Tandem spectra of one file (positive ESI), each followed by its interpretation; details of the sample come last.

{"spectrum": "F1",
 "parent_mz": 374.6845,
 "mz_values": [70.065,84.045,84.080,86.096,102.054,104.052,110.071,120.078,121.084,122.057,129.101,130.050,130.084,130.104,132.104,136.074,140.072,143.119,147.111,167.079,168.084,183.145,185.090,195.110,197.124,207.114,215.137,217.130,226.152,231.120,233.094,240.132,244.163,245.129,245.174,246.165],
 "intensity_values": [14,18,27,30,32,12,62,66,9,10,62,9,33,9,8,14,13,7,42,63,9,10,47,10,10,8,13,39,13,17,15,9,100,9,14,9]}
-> Low-mass fragments fit 130.050 C5H8NO3+, 110.071 C5H8N3+, 86.096 C5H12N+, 70.065 C4H8N+. Formula: undetermined. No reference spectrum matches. Elutes at 3.5 min.

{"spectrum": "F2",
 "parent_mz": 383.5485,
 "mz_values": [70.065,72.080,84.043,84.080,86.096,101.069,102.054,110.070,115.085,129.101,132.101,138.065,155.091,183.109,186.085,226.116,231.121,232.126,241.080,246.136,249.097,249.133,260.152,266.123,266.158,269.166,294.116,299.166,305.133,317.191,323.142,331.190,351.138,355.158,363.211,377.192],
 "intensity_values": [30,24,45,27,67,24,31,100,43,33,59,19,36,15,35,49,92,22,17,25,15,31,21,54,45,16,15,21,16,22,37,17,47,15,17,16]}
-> Low-mass fragments fit 102.054 C4H8NO2+, 86.096 C5H12N+, 70.065 C4H8N+. Formula: undetermined. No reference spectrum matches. Elutes at 3.5 min.

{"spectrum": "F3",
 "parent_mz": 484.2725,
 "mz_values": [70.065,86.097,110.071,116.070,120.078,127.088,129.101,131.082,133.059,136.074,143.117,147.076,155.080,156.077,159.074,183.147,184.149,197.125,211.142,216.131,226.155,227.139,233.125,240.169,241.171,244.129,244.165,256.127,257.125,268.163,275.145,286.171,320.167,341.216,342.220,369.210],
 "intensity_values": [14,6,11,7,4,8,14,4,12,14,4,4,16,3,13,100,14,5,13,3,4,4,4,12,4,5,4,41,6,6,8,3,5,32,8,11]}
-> Low-mass fragments fit 116.070 C5H10NO2+, 110.071 C5H8N3+, 86.097 C5H12N+, 70.065 C4H8N+. Formula: undetermined. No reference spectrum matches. Elutes at 3.4 min.

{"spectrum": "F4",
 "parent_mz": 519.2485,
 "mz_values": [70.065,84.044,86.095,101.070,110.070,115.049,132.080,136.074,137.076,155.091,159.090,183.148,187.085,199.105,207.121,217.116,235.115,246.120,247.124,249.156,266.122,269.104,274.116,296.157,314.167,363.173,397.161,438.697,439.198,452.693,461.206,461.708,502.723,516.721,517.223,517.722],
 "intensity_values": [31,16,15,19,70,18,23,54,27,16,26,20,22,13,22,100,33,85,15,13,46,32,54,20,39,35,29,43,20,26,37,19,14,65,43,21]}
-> Low-mass fragments fit 84.044 C4H6NO+, 70.065 C4H8N+. Formula: undetermined. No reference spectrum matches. Elutes at 3.5 min.

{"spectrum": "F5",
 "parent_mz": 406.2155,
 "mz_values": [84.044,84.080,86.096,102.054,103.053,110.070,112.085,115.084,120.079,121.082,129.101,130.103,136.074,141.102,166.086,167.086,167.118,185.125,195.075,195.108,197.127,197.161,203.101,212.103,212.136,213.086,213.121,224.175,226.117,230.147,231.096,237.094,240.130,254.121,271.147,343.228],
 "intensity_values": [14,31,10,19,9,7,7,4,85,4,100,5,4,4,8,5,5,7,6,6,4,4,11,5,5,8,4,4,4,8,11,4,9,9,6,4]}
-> Low-mass fragments fit 167.118 C9H15N2O+, 102.054 C4H8NO2+, 86.096 C5H12N+, 84.080 C5H10N+, 84.044 C4H6NO+. Formula: undetermined. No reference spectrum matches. Elutes at 3.4 min.

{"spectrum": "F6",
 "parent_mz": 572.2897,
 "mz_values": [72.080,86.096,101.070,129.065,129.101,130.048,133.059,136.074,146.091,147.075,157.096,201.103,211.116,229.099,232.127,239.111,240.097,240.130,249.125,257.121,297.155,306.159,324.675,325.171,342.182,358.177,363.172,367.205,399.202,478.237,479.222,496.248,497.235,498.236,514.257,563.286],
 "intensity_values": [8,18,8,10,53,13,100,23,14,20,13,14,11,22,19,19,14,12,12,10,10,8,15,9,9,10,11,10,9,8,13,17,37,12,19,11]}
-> Low-mass fragments fit 101.070 C4H9N2O+, 86.096 C5H12N+, 72.080 C4H10N+. Formula: undetermined. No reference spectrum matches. Elutes at 3.4 min.

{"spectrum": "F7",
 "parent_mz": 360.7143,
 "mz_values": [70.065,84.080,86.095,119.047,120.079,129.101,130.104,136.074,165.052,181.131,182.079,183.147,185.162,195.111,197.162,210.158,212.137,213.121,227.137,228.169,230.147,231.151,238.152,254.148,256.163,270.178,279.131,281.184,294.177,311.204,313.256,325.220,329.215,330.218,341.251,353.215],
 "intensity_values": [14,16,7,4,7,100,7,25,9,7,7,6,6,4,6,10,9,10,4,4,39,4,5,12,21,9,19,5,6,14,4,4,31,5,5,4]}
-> Low-mass fragments fit 84.080 C5H10N+, 70.065 C4H8N+. Formula: undetermined. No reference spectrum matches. Elutes at 3.5 min.

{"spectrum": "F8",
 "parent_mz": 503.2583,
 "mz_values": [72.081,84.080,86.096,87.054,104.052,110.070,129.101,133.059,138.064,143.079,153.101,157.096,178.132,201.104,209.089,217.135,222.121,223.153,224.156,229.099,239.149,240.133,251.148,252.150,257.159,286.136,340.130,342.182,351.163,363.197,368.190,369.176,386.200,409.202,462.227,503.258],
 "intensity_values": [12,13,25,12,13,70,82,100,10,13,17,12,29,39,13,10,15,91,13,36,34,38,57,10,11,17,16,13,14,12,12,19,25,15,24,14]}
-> Low-mass fragments fit 86.096 C5H12N+, 84.080 C5H10N+, 72.081 C4H10N+. Formula: undetermined. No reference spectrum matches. Elutes at 3.4 min.

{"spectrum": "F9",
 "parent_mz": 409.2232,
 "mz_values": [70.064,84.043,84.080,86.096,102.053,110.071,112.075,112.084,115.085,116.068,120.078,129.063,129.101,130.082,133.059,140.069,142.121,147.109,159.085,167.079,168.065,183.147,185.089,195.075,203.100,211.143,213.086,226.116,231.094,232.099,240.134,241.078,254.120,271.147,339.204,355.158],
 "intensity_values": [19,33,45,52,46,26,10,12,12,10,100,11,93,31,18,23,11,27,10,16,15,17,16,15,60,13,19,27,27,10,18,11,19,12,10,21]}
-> Low-mass fragments fit 168.065 C8H10NO3+, 110.071 C5H8N3+, 86.096 C5H12N+, 84.080 C5H10N+. Formula: undetermined. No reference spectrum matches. Elutes at 3.6 min.

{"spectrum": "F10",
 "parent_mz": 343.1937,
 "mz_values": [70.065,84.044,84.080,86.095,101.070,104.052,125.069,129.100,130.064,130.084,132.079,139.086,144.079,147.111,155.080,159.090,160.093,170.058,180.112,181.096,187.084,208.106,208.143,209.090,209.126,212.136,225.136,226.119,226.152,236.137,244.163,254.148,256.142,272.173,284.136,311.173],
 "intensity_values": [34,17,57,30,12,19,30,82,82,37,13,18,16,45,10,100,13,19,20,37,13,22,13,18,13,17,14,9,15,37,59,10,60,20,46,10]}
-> Low-mass fragments fit 84.080 C5H10N+, 84.044 C4H6NO+, 70.065 C4H8N+. Formula: undetermined. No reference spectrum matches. Elutes at 3.4 min.

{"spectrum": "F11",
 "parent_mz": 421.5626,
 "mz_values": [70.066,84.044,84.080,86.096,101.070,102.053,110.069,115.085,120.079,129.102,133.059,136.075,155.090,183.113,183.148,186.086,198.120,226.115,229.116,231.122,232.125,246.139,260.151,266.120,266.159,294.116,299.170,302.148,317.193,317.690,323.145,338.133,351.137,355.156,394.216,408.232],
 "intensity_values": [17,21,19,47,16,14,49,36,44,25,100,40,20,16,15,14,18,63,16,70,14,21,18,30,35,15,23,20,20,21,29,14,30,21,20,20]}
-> Low-mass fragments fit 86.096 C5H12N+, 84.080 C5H10N+, 84.044 C4H6NO+, 70.066 C4H8N+. Formula: undetermined. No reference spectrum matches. Elutes at 3.4 min.

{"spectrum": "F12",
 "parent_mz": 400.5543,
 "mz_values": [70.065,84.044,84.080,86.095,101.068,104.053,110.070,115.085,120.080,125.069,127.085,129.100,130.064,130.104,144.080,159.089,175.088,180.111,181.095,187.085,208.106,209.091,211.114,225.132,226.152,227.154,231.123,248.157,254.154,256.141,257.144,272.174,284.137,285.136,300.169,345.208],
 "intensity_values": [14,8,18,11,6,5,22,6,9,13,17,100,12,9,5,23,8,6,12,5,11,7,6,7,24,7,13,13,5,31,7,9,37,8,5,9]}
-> Low-mass fragments fit 120.080 C8H10N+, 110.070 C5H8N3+, 84.080 C5H10N+, 84.044 C4H6NO+, 70.065 C4H8N+. Formula: undetermined. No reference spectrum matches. Elutes at 3.5 min.

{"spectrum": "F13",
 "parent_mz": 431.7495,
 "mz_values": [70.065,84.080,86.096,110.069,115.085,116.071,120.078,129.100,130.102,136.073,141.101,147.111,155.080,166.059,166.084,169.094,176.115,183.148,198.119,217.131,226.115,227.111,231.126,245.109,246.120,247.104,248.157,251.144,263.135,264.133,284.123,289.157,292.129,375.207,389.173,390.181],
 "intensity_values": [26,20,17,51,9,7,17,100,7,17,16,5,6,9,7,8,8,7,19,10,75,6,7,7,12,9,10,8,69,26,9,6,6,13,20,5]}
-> Low-mass fragments fit 116.071 C5H10NO2+, 86.096 C5H12N+, 70.065 C4H8N+. Formula: undetermined. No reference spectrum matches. Elutes at 3.6 min.

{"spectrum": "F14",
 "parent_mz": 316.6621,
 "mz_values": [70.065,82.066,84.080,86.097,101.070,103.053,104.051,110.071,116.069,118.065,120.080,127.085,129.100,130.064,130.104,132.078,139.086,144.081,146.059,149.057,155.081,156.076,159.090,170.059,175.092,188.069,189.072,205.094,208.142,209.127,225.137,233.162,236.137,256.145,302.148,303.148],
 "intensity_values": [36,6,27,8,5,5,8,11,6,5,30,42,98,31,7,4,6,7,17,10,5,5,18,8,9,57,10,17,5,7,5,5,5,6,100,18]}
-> Low-mass fragments fit 110.071 C5H8N3+, 86.097 C5H12N+, 82.066 C5H8N+, 70.065 C4H8N+. Formula: undetermined. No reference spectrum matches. Elutes at 3.4 min.

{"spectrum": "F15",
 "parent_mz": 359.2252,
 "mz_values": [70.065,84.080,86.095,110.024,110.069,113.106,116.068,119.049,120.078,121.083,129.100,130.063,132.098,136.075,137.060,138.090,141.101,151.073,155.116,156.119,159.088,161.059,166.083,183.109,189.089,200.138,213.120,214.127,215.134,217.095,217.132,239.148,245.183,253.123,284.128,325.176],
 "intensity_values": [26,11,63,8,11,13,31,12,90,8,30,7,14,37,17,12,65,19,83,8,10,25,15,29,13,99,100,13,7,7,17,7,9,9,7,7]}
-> Low-mass fragments fit 137.060 C8H9O2+, 136.075 C8H10NO+, 113.106 C6H13N2+, 70.065 C4H8N+. Formula: undetermined. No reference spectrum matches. Elutes at 3.5 min.

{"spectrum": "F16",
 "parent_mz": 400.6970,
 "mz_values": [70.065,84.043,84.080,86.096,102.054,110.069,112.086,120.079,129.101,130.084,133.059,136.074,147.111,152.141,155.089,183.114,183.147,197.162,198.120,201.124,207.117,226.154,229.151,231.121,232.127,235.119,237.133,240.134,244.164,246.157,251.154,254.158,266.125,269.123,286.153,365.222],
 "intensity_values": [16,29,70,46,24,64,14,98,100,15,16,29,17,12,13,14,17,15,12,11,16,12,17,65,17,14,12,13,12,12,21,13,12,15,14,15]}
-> Low-mass fragments fit 86.096 C5H12N+, 84.080 C5H10N+, 70.065 C4H8N+. Formula: undetermined. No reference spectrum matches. Elutes at 3.4 min.

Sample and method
Source given for the study: food fermentation metagenome
Mass spectrometer: maXis
Preparation in this study: Standard ethanol extraction; C18 reversed-phase UHPLC on a Bruker maXis Impact, positive polarity LC-MS/MS.
Run details: food category: Cheese_cow_soft_bloomy; extract: ethanol; method: C18 RP-UHPLC, positive, maXis Impact; material: bloomy cheese
Data set: GFOP - Food - Plate7 cheese
Repository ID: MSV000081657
